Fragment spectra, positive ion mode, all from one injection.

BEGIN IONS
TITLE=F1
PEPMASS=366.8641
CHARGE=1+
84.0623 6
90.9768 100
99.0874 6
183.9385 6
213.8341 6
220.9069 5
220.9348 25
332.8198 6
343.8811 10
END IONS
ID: Likely inorganic or metal-containing ion. Observed at 8.0 min.

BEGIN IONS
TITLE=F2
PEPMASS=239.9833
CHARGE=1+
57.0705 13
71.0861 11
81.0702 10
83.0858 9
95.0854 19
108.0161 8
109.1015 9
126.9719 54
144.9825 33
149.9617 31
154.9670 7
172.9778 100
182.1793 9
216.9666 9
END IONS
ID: Likely inorganic or metal-containing ion. Observed at 8.6 min.

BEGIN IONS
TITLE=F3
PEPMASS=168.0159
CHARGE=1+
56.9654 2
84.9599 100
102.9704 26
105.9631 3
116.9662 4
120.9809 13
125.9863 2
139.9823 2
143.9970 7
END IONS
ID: Likely inorganic or metal-containing ion. Observed at 8.5 min.

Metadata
MS platform: Q Exactive
Study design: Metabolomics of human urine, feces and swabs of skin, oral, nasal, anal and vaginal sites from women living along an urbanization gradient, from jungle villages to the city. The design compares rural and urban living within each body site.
Run type: blank
Method: C18 positive ESI, Q Exactive
Study: Amerindians UrbanizationGradient
